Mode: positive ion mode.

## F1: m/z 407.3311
m/z 95.086 intensité 9 "C7H11+"
m/z 109.101 intensité 6 "C8H13+"
m/z 157.100 intensité 23 "C12H13+"
m/z 175.111 intensité 7 "C12H15O+"
m/z 183.117 intensité 8 "C14H15+"
m/z 195.116 intensité 16 "C15H15+"
m/z 197.131 intensité 6
m/z 209.131 intensité 14
m/z 211.147 intensité 10 "C16H19+"
m/z 221.132 intensité 11 "C17H17+"
m/z 223.147 intensité 18 "C17H19+"
m/z 235.148 intensité 7 "C18H19+"
m/z 239.142 intensité 8 "C17H19O+"
m/z 249.162 intensité 9 "C19H21+"
m/z 251.178 intensité 9 "C19H23+"
m/z 389.320 intensité 100 "C29H41+ loss of H2O"
m/z 390.322 intensité 34
m/z 407.330 intensité 16 "C29H43O+ precursor"
Annotation: Best ion formula, uncertain: C29H43O+. Likely class: Steroids and steroid derivatives. tR 12.0 min.

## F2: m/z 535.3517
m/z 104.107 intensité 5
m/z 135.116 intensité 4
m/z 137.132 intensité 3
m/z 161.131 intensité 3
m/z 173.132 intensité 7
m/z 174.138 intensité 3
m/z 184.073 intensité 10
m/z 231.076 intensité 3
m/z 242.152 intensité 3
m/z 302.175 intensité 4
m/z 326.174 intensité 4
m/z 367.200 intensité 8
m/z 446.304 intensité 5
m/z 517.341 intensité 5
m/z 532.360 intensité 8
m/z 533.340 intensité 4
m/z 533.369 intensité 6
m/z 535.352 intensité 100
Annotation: Neutral losses: H2O to 517.341. By mass alone: 173.132 C13H17+, 137.132 C10H17+, 104.107 C5H14NO+. Commonly read as 104.107 (choline), though other structures fit. tR 12.1 min.

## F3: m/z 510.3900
m/z 86.096 intensité 13 "C5H12N+"
m/z 104.107 intensité 84 "C5H14NO+"
m/z 105.110 intensité 4
m/z 124.999 intensité 18 "C2H6O4P+"
m/z 166.062 intensité 6 "C5H13NO3P+"
m/z 179.002 intensité 4
m/z 184.072 intensité 38 "C5H15NO4P+"
m/z 194.978 intensité 5
m/z 196.976 intensité 3
m/z 230.955 intensité 4
m/z 232.952 intensité 8
m/z 242.973 intensité 7
m/z 246.967 intensité 5
m/z 510.390 intensité 100 "C26H57NO6P+ precursor"
Annotation: Probably LPC O-18:0, C26H56NO6P, as [M+H]+. tR 12.4 min.

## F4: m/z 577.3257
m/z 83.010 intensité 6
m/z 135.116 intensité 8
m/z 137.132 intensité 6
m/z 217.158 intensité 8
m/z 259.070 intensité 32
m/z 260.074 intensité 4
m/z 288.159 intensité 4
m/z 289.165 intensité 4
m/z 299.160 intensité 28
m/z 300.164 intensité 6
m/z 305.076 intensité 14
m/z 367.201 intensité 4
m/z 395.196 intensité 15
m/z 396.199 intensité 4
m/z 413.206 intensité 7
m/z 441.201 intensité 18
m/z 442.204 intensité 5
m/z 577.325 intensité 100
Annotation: By mass alone: 137.132 C10H17+. tR 12.5 min.

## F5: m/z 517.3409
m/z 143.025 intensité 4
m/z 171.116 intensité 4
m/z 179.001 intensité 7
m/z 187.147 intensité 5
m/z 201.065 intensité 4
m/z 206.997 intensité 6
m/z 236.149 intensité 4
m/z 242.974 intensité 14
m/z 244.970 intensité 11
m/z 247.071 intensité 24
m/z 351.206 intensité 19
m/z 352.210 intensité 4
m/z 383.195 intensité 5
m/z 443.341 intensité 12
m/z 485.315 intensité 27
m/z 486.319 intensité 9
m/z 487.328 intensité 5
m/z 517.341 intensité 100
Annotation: Best ion formula, uncertain: C33H45N2O3+. This scan alone may not settle the call. tR 12.5 min.

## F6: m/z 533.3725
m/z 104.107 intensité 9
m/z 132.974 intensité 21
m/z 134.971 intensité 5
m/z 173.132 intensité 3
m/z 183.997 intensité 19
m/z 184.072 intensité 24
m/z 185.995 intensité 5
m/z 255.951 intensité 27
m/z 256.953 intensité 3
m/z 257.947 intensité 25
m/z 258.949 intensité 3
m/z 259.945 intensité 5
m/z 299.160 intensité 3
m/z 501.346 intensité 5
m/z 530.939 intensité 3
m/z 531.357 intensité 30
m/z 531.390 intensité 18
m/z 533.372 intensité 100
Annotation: Neutral losses: CH4O to 501.346. By mass alone: 173.132 C13H17+, 104.107 C5H14NO+. Commonly read as 104.107 (choline), though other structures fit. tR 12.5 min.

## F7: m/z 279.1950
m/z 85.065 intensité 8 "C5H9O+"
m/z 105.069 intensité 34 "C8H9+"
m/z 119.085 intensité 8 "C9H11+"
m/z 131.085 intensité 36 "C10H11+"
m/z 143.069 intensité 5 "C7H11O3+"
m/z 145.100 intensité 13 "C11H13+"
m/z 156.093 intensité 5
m/z 158.108 intensité 5
m/z 171.116 intensité 63
m/z 172.121 intensité 8
m/z 173.132 intensité 100 "C13H17+"
m/z 174.135 intensité 13
m/z 187.148 intensité 9 "C14H19+ loss of C3H8O3"
m/z 197.132 intensité 5 "C15H17+ loss of C2H10O3"
m/z 215.142 intensité 13 "C15H19O+ loss of C2H8O2"
m/z 219.174 intensité 7 "C15H23O+ loss of C2H4O2"
m/z 247.169 intensité 20 "C16H23O2+ loss of CH4O"
m/z 279.195 intensité 6 "C17H27O3+ precursor"
Annotation: Likely formula C17H26O3 ([M+H]+, ion C17H27O3+). tR 12.5 min.
Possible structures for C17H26O3 [M+H]+ (probability): Applamatine B, COCCc1c(C)cc2c(c1C)CC(C)(CO)C2OC: 0.18; none of these: 0.82

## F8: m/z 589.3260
m/z 135.116 intensité 8
m/z 180.028 intensité 27 "C8H6NO4+"
m/z 228.174 intensité 7 "C16H22N+"
m/z 242.153 intensité 5 "C16H20NO+"
m/z 270.148 intensité 20 "C17H20NO2+"
m/z 271.071 intensité 4 "C14H11N2O4+"
m/z 271.152 intensité 3
m/z 288.159 intensité 7 "C17H22NO3+"
m/z 298.253 intensité 3 "C21H32N+"
m/z 316.153 intensité 55 "C18H22NO4+"
m/z 317.076 intensité 22 "C15H13N2O6+"
m/z 317.157 intensité 10
m/z 318.080 intensité 3
m/z 453.201 intensité 10 "C25H29N2O6+"
m/z 454.203 intensité 3
m/z 586.428 intensité 3
m/z 587.296 intensité 5
m/z 589.326 intensité 100 "C35H45N2O6+ precursor"
Annotation: Best ion formula, uncertain: C35H45N2O6+. tR 12.5 min.

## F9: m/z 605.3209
m/z 135.116 intensité 22
m/z 137.132 intensité 8 "C10H17+"
m/z 138.054 intensité 14 "C7H8NO2+"
m/z 229.122 intensité 12 "C15H17O2+"
m/z 257.117 intensité 8 "C16H17O3+"
m/z 258.148 intensité 14 "C16H20NO2+"
m/z 268.133 intensité 5 "C17H18NO2+"
m/z 274.180 intensité 17 "C17H24NO2+"
m/z 286.143 intensité 16 "C17H20NO3+"
m/z 300.159 intensité 5 "C18H22NO3+"
m/z 304.153 intensité 5 "C17H22NO4+"
m/z 314.137 intensité 9 "C18H20NO4+"
m/z 332.148 intensité 53 "C18H22NO5+"
m/z 333.152 intensité 11
m/z 451.185 intensité 6 "C25H27N2O6+"
m/z 469.196 intensité 6 "C25H29N2O7+"
m/z 587.311 intensité 5 "C35H43N2O6+ loss of H2O"
m/z 605.321 intensité 100 "C35H45N2O7+ precursor"
Annotation: Likely formula C35H44N2O7 ([M+H]+, ion C35H45N2O7+). tR 12.6 min.

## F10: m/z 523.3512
m/z 135.116 intensité 4
m/z 161.132 intensité 6 "C12H17+"
m/z 173.131 intensité 5 "C13H17+"
m/z 184.072 intensité 5
m/z 290.174 intensité 7 "C17H24NO3+"
m/z 323.211 intensité 5 "C21H27N2O+"
m/z 459.336 intensité 18 "C31H43N2O+ loss of CH2O2 + H2O"
m/z 460.339 intensité 6
m/z 505.341 intensité 100 "C32H45N2O3+ loss of H2O"
m/z 506.344 intensité 33
m/z 507.348 intensité 6
m/z 520.357 intensité 12
Annotation: Likely formula C32H46N2O4 ([M+H]+, ion C32H47N2O4+). tR 12.7 min.

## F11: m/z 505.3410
m/z 121.100 intensité 3
m/z 135.116 intensité 6
m/z 161.132 intensité 15 "C12H17+"
m/z 173.132 intensité 6 "C13H17+"
m/z 216.174 intensité 4 "C15H22N+"
m/z 228.173 intensité 3 "C16H22N+"
m/z 229.122 intensité 15 "C15H17O2+"
m/z 230.125 intensité 3
m/z 236.149 intensité 3
m/z 244.170 intensité 3 "C16H22NO+"
m/z 290.173 intensité 9 "C17H24NO3+"
m/z 323.211 intensité 5 "C21H27N2O+"
m/z 459.336 intensité 11 "C31H43N2O+ loss of CH2O2"
m/z 460.338 intensité 6
m/z 502.351 intensité 13
m/z 502.386 intensité 8
m/z 503.360 intensité 11
m/z 505.341 intensité 100 "C32H45N2O3+ precursor"
Annotation: Best ion formula, uncertain: C32H45N2O3+. tR 12.7 min.

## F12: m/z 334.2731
m/z 81.069 intensité 6 "C6H9+"
m/z 95.086 intensité 5 "C7H11+"
m/z 105.069 intensité 11 "C8H9+"
m/z 107.086 intensité 3 "C8H11+"
m/z 119.085 intensité 5 "C9H11+"
m/z 121.101 intensité 4
m/z 131.085 intensité 6 "C10H11+"
m/z 137.059 intensité 14 "C8H9O2+"
m/z 145.101 intensité 6 "C11H13+"
m/z 173.131 intensité 17 "C13H17+"
m/z 187.147 intensité 4 "C14H19+"
m/z 302.246 intensité 3 "C20H32NO+ loss of CH4O"
m/z 332.258 intensité 20
m/z 334.273 intensité 100 "C21H36NO2+ precursor"
Annotation: Ion formula C21H36NO2+; adduct and structure open. tR 12.7 min.

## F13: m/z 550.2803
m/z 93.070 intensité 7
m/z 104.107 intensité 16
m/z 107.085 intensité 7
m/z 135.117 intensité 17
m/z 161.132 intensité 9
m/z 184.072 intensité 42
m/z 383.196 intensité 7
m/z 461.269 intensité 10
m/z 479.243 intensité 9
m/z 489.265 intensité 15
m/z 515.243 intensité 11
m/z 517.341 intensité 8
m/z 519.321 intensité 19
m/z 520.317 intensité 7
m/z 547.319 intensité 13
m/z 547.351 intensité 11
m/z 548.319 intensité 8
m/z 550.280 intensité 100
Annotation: Neutral losses: H2O + NH3 to 515.243. By mass alone: 161.132 C12H17+, 107.085 C8H11+, 104.107 C5H14NO+, 93.070 C7H9+. Commonly read as 104.107 (choline), though other structures fit. tR 12.8 min.

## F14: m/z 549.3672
m/z 441.325 intensité 5 "C31H41N2+"
m/z 473.352 intensité 6 "C32H45N2O+ loss of C2H4O3"
m/z 485.315 intensité 43 "C32H41N2O2+ loss of C2H8O2"
m/z 486.318 intensité 16
m/z 517.341 intensité 100 "C33H45N2O3+ loss of CH4O"
m/z 518.345 intensité 34
m/z 519.348 intensité 7
m/z 546.376 intensité 5
m/z 549.368 intensité 30 "C34H49N2O4+ precursor"
Annotation: Likely formula C34H48N2O4 ([M+H]+, ion C34H49N2O4+). tR 12.8 min.

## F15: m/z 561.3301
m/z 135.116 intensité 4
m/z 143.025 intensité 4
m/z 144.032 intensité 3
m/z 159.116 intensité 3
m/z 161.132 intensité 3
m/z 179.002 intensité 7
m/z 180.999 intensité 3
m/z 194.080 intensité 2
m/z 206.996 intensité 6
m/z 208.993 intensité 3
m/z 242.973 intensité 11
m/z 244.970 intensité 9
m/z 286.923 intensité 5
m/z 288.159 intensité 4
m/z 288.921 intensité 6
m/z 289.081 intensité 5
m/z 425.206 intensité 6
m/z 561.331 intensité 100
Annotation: By mass alone: 161.132 C12H17+, 159.116 C12H15+. tR 13.0 min.

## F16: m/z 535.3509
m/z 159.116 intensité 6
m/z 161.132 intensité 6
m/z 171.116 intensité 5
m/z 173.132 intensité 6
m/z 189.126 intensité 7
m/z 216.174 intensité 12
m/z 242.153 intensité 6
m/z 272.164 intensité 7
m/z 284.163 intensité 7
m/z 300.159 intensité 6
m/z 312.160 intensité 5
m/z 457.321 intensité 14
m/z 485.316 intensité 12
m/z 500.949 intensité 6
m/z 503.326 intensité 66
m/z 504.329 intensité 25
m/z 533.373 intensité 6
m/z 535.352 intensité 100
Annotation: Neutral losses: CH4O to 503.326. By mass alone: 173.132 C13H17+, 171.116 C13H15+, 161.132 C12H17+, 159.116 C12H15+. tR 13.1 min.

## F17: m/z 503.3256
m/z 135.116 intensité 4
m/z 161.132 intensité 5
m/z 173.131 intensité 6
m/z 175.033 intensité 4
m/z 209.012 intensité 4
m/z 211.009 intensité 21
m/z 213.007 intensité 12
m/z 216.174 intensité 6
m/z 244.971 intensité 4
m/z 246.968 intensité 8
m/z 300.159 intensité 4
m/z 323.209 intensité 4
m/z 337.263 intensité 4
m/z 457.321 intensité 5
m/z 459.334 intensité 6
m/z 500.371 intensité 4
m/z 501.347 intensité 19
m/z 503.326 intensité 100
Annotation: Neutral losses: CO2 to 459.334, CH2O2 to 457.321. By mass alone: 161.132 C12H17+. tR 13.1 min.

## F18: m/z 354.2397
m/z 105.070 intensité 6 "C8H9+"
m/z 161.132 intensité 9 "C12H17+"
m/z 352.226 intensité 13
m/z 354.239 intensité 100 "C21H33NNaO2+ precursor"
Annotation: Ion formula C21H33NNaO2+; adduct and structure open. This ion alone may not settle the call. tR 13.2 min.

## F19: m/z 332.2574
m/z 93.070 intensité 2 "C7H9+"
m/z 94.065 intensité 1 "C6H8N+"
m/z 105.070 intensité 1 "C8H9+"
m/z 107.085 intensité 1 "C8H11+"
m/z 121.101 intensité 2
m/z 126.054 intensité 4 "C6H8NO2+"
m/z 136.075 intensité 2 "C8H10NO+"
m/z 137.082 intensité 2
m/z 138.091 intensité 2 "C8H12NO+"
m/z 145.100 intensité 2 "C11H13+"
m/z 185.132 intensité 2 "C14H17+"
m/z 188.143 intensité 1 "C13H18N+"
m/z 196.132 intensité 15 "C11H18NO2+"
m/z 197.136 intensité 2
m/z 212.142 intensité 2
m/z 230.153 intensité 7 "C15H20NO+"
m/z 300.231 intensité 4 "C20H30NO+ loss of CH4O"
m/z 332.257 intensité 100 "C21H34NO2+ precursor"
Annotation: Likely formula C21H33NO2 ([M+H]+, ion C21H34NO2+). tR 13.2 min.

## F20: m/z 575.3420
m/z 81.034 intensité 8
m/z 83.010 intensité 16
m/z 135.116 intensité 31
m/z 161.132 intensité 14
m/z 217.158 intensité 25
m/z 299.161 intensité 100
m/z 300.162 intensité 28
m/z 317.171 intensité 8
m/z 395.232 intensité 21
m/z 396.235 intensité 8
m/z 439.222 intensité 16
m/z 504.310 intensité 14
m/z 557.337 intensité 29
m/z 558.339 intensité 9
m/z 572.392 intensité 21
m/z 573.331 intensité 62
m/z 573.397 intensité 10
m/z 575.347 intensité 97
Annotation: By mass alone: 161.132 C12H17+, 81.034 C5H5O+. tR 13.3 min.

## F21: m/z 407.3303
m/z 95.085 intensité 7 "C7H11+"
m/z 109.101 intensité 9 "C8H13+"
m/z 157.100 intensité 20 "C12H13+"
m/z 175.111 intensité 7 "C12H15O+"
m/z 183.116 intensité 7 "C14H15+"
m/z 195.116 intensité 16 "C15H15+"
m/z 197.131 intensité 6 "C15H17+"
m/z 209.132 intensité 14 "C16H17+"
m/z 210.138 intensité 6
m/z 211.148 intensité 10 "C16H19+"
m/z 221.130 intensité 7
m/z 223.148 intensité 16 "C17H19+"
m/z 235.148 intensité 8 "C18H19+"
m/z 249.163 intensité 8 "C19H21+"
m/z 251.177 intensité 8
m/z 389.319 intensité 100 "C29H41+ loss of H2O"
m/z 390.323 intensité 30
m/z 407.330 intensité 9 "C29H43O+ precursor"
Annotation: Best ion formula, uncertain: C29H43O+. Likely class: Steroids and steroid derivatives. tR 13.3 min.

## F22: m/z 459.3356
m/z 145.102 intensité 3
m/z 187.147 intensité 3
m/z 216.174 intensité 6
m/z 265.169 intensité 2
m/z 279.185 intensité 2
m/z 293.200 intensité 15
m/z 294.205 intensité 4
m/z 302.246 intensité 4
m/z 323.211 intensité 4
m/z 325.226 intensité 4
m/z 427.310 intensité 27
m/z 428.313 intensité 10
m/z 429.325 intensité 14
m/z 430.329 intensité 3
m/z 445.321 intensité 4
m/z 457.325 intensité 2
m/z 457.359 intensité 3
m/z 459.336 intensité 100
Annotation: Neutral losses: CH2O to 429.325, CH4O to 427.310. By mass alone: 145.102 C11H13+. Tentative formulas, best first: C31H43N2O+, score 0.31. tR 13.3 min.

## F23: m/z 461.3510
m/z 80.050 intensité 2 "C5H6N+"
m/z 135.116 intensité 2
m/z 161.132 intensité 2 "C12H17+"
m/z 187.147 intensité 1 "C14H19+"
m/z 216.174 intensité 7 "C15H22N+"
m/z 230.153 intensité 1 "C15H20NO+"
m/z 293.201 intensité 14 "C20H25N2+"
m/z 294.205 intensité 3
m/z 302.247 intensité 2 "C20H32NO+"
m/z 325.227 intensité 3 "C21H29N2O+"
m/z 427.311 intensité 9 "C30H39N2+ loss of CH6O"
m/z 428.315 intensité 3
m/z 429.326 intensité 12 "C30H41N2+ loss of CH4O"
m/z 430.330 intensité 4
m/z 445.322 intensité 4 "C30H41N2O+ loss of CH4"
m/z 446.324 intensité 1
m/z 459.336 intensité 31
m/z 461.351 intensité 100 "C31H45N2O+ precursor"
Annotation: Likely formula C31H44N2O ([M+H]+, ion C31H45N2O+). tR 13.4 min.

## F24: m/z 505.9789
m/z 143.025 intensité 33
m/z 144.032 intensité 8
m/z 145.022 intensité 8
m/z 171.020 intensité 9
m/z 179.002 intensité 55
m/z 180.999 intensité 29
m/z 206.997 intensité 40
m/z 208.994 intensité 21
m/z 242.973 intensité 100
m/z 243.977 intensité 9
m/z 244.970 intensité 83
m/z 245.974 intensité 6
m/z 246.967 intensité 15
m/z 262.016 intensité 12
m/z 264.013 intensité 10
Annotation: Not annotated. tR 13.4 min.

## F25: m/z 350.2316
m/z 81.070 intensité 6 "C6H9+"
m/z 93.070 intensité 6 "C7H9+"
m/z 105.070 intensité 8 "C8H9+"
m/z 119.085 intensité 6 "C9H11+"
m/z 131.085 intensité 8 "C10H11+"
m/z 173.132 intensité 16 "C13H17+"
m/z 196.096 intensité 7 "C10H14NO3+"
m/z 201.127 intensité 20 "C14H17O+"
m/z 216.138 intensité 5 "C14H18NO+"
m/z 233.153 intensité 5 "C15H21O2+"
m/z 262.142 intensité 8 "C15H20NO3+ loss of C5H12O"
m/z 288.232 intensité 15 "C19H30NO+ loss of CH2O3"
m/z 316.227 intensité 9
m/z 332.221 intensité 22 "C20H30NO3+ loss of H2O"
m/z 333.225 intensité 6
m/z 335.294 intensité 5
m/z 348.253 intensité 18
m/z 350.232 intensité 100 "C20H32NO4+ precursor"
Annotation: Likely formula C20H31NO4 ([M+H]+, ion C20H32NO4+). tR 13.4 min.

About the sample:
Source: Dysidea (sponge)
Preparation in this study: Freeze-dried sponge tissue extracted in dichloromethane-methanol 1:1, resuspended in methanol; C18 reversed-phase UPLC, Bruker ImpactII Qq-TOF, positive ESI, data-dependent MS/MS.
Setting: Solomon Islands
Extract: dichloromethane-methanol (1:1)
Method: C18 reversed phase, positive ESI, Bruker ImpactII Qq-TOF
Material: frozen sponge tissue
Title: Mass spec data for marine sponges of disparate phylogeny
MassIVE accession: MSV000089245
